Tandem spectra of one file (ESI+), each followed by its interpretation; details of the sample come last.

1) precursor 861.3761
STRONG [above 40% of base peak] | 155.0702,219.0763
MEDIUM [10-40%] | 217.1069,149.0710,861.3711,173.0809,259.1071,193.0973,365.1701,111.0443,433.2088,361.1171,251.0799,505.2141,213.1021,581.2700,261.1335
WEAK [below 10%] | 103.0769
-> Small ions: 103.0769 C5H11O2+. No confident formula. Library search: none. RT 286 s.

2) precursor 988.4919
STRONG [above 40% of base peak] | 155.0702
MEDIUM [10-40%] | 217.1068 [C10H17O5+],173.0807 [C8H13O4+],433.2067 [C20H33O10+],649.3063 [C30H49O15+],111.0443 [C6H7O2+],261.1329 [C12H21O6+]
WEAK [below 10%] | 156.0736,389.1800 [C18H29O9+],434.2097,650.3095,865.4046,83.0505 [C5H7O+],129.0548 [C6H9O3+],477.2328
-> Ion C44H78NO23+, likely [M+NH4]+ of C44H74O23; structure open. (p = 0.78). RT 287 s.

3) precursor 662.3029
STRONG [above 40% of base peak] | 155.0701,217.1069,219.0762 [C11H11N2O3+],149.0709 [C8H9N2O+],365.1703,193.0971 [C10H13N2O2+],259.1075 [C14H15N2O3+],173.0808,645.2759 [C31H41N4O11+]
MEDIUM [10-40%] | 111.0443 [C6H7O2+],281.1129 [C13H17N2O5+],89.0602 [C4H9O2+],107.0706 [C4H11O3+],323.1136,103.0757 [C5H11O2+],646.2797,366.1728,261.1333
-> Ion formula probably C31H44N5O11+. (p = 0.63). RT 288 s.

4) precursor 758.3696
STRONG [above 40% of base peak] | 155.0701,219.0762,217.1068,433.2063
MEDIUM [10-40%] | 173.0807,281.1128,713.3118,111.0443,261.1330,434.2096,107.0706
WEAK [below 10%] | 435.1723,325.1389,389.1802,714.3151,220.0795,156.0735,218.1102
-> Neutral losses: C2H7N to 713.3118. Small ions: 107.0706 C4H11O3+. No confident formula. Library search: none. RT 288 s.

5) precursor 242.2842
STRONG [above 40% of base peak] | 242.2839 [C16H36N+ precursor]
MEDIUM [10-40%] | 186.2216 [C12H28N+]
WEAK [below 10%] | 158.1902 [C10H24N+],102.1281 [C6H16N+],187.2248,100.0760,198.2213 [C13H28N+]
-> Ion formula probably C16H36N+. Likely class: Organonitrogen compounds. (p = 0.85). RT 288 s.

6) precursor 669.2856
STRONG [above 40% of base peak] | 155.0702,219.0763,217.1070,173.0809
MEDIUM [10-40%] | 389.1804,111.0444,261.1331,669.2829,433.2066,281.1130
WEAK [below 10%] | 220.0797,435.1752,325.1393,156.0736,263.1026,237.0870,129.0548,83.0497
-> No confident formula. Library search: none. RT 289 s.

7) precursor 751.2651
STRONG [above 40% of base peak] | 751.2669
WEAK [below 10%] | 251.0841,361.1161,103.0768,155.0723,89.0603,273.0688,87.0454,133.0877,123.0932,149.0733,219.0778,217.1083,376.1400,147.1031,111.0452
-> Small ions: 123.0932 C7H11N2+, 103.0768 C5H11O2+, 89.0603 C4H9O2+, 87.0454 C4H7O2+. Candidate ion formulas, none certain: C25H52O23P+ (100% of fragment height). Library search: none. RT 289 s.

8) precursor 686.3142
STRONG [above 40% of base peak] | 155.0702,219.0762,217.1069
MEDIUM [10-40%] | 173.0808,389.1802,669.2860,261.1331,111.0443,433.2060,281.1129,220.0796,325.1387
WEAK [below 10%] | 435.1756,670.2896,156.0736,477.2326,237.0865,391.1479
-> Neutral losses: NH3 to 669.2860. No confident formula. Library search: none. RT 289 s.

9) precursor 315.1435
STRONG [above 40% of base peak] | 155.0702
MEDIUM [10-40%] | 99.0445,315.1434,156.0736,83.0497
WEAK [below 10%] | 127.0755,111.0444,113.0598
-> Candidate ion formulas, none certain: C15H23O7+ (83% of fragment height). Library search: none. RT 290 s.

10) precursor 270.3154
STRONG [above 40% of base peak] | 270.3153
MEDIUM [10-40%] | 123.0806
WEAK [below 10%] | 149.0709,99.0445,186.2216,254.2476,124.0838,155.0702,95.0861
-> Ion formula probably C18H40N+. RT 290 s.

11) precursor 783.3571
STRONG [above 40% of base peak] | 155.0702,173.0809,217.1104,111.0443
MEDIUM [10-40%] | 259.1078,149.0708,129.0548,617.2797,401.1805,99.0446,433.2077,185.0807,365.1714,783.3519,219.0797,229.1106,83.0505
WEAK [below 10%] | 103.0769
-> Small ions: 103.0769 C5H11O2+, 83.0505 C5H7O+. No confident formula. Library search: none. RT 290 s.

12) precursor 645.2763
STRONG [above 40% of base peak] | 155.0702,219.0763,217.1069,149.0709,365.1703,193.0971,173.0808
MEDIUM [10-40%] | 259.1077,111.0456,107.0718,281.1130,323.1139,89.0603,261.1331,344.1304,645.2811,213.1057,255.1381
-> Small ions: 111.0456 C6H7O2+, 89.0603 C4H9O2+. No confident formula. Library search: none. RT 291 s.

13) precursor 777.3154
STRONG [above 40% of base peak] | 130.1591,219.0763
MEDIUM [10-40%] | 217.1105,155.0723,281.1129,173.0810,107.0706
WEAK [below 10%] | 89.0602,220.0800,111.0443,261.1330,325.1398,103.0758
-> Small ions: 130.1591 C8H20N+, 107.0706 C4H11O3+, 89.0602 C4H9O2+. No confident formula. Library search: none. RT 291 s.

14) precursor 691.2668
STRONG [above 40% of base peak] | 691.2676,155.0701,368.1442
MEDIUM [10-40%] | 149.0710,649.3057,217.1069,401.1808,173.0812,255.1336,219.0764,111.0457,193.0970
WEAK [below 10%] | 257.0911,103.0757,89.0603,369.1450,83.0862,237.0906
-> Small ions: 111.0457 C6H7O2+, 89.0603 C4H9O2+, 83.0862 C6H11+. Candidate ion formulas, none certain: C38H40N2NaO9+ (91% of fragment height). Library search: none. RT 291 s.

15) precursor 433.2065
STRONG [above 40% of base peak] | 155.0701
MEDIUM [10-40%] | 433.2065 [C20H33O10+ precursor],173.0807 [C8H13O4+],111.0443 [C6H7O2+],217.1068 [C10H17O5+]
WEAK [below 10%] | 156.0735,389.1802 [C18H29O9+],83.0497 [C5H7O+],127.0754 [C7H11O2+]
-> [M+H]+ of C20H32O10; best candidate, uncertain: 1,4,7,14,17,20-hexaoxacyclohexacosane-8,13,21,26-tetrone, O=C1CCCCC(=O)OCCOCCOC(=O)CCCCC(=O)OCCOCCO1. Likely class: Carboxylic acids and derivatives. (p = 0.67). RT 292 s.
Candidates for C20H32O10 [M+H]+, with the chance of each: 1,4,7,14,17,20-hexaoxacyclohexacosane-8,13,21,26-tetrone, O=C1CCCCC(=O)OCCOCCOC(=O)CCCCC(=O)OCCOCCO1, p=67% | not listed, p=33%

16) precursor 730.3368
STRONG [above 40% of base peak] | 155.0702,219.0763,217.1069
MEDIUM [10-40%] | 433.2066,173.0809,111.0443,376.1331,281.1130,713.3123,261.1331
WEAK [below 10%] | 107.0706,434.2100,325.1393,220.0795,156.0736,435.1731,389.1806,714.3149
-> Neutral losses: NH3 to 713.3123. Small ions: 107.0706 C4H11O3+. No confident formula. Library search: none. RT 293 s.

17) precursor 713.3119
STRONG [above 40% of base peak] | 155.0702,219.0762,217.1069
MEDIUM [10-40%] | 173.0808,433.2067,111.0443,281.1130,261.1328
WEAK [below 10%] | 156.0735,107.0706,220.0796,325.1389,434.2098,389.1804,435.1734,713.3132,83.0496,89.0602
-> Small ions: 107.0706 C4H11O3+, 89.0602 C4H9O2+. No confident formula. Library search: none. RT 293 s.

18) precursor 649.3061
STRONG [above 40% of base peak] | 155.0701
MEDIUM [10-40%] | 156.0735,217.1068 [C10H17O5+],173.0807 [C8H13O4+],218.1102,111.0443 [C6H7O2+]
WEAK [below 10%] | 174.0840,157.0752,83.0496 [C5H7O+],606.2836,112.0476,127.0754 [C7H11O2+]
-> Ion formula probably C30H49O15+. (p = 0.66). RT 297 s.
Candidates for C30H48O15 [M+H]+, with the chance of each: O=C1CCCCC(=O)OCCOCCOC(=O)CCCCC(=O)OCCOCCOC(=O)CCCCC(=O)OCCOCCO1 (in silico), p=22% | not listed, p=78%

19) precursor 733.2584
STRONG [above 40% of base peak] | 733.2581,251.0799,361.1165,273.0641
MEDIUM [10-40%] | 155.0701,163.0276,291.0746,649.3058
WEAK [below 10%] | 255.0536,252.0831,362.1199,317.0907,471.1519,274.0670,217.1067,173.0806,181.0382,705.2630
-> Candidate ion formulas, none certain: C38H41N2O13+ (96% of fragment height). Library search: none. RT 299 s.

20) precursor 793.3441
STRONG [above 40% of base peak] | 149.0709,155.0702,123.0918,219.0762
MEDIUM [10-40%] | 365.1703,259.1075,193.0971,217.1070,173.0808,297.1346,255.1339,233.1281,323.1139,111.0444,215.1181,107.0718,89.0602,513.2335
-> Small ions: 89.0602 C4H9O2+. No confident formula. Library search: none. RT 303 s.

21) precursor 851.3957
STRONG [above 40% of base peak] | 155.0701,173.0807 [C8H13O4+],111.0443 [C6H7O2+]
MEDIUM [10-40%] | 217.1068 [C10H17O5+],401.1803 [C19H29O9+],433.2065 [C20H33O10+],129.0547 [C6H9O3+],229.1105,83.0496 [C5H7O+],185.0807 [C9H13O4+]
WEAK [below 10%] | 156.0758,389.1808 [C18H29O9+],101.0601 [C5H9O2+],402.1831,617.2806 [C29H45O14+],174.0842,261.1328 [C12H21O6+],833.3783 [C39H61O19+]
-> Ion formula probably C39H63O20+. (p = 0.69). RT 303 s.

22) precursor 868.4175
STRONG [above 40% of base peak] | 155.0702,173.0808 [C8H13O4+]
MEDIUM [10-40%] | 217.1068 [C10H17O5+],111.0443 [C6H7O2+],401.1802 [C19H29O9+],433.2065 [C20H33O10+],185.0808 [C9H13O4+],129.0547 [C6H9O3+],229.1068 [C11H17O5+]
WEAK [below 10%] | 83.0497 [C5H7O+],389.1801 [C18H29O9+],617.2789 [C29H45O14+],156.0736,833.3782 [C39H61O19+],101.0601 [C5H9O2+],402.1837,261.1324 [C12H21O6+],218.1100
-> Ion formula probably C39H66NO20+. (p = 0.85). RT 304 s.

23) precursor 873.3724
STRONG [above 40% of base peak] | 873.3718 [C39H62NaO20+ precursor]
MEDIUM [10-40%] | 473.1987
WEAK [below 10%] | 155.0701,111.0444 [C6H7O2+],423.1622,474.2126,173.0811 [C8H13O4+],217.1106,219.0801,129.0567,149.0730,817.3497,424.1740,101.0611 [C5H9O2+],128.0715,103.0764 [C5H11O2+],83.0504 [C5H7O+],433.2142
-> Ion formula probably C39H62NaO20+. Another ion of the same compound would help confirm this. (p = 0.83). RT 304 s.

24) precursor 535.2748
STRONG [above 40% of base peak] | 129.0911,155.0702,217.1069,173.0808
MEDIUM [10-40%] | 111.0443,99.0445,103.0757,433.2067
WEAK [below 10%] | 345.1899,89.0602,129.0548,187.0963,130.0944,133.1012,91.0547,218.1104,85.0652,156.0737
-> Small ions: 91.0547 C7H7+, 89.0602 C4H9O2+. Candidate ion formulas, none certain: C25H43O12+ (93% of fragment height). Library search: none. RT 304 s.

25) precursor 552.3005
STRONG [above 40% of base peak] | 129.0911 [C7H13O2+],217.1069 [C10H17O5+],155.0702,173.0807 [C8H13O4+]
MEDIUM [10-40%] | 433.2061 [C20H33O10+],111.0456 [C6H7O2+],345.1899 [C17H29O7+],103.0768 [C5H11O2+]
WEAK [below 10%] | 191.1304,89.0602 [C4H9O2+],389.1793 [C18H29O9+],218.1107,85.0662 [C5H9O+],129.0548 [C6H9O3+],130.0961,156.0738,133.0878,434.2112
-> Ion formula probably C25H46NO12+. (p = 0.66). RT 305 s.

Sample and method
Sample origin: Homo sapiens
Instrument: Q Exactive
Study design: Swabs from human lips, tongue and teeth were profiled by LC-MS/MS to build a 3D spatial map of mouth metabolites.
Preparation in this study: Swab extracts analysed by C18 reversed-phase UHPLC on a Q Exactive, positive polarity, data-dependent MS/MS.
Method: C18 RP-UHPLC, Q Exactive, positive mode
Material: mouth swab
Title: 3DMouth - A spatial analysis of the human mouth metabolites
Tags: Human, Swab, Mouth, Teeth
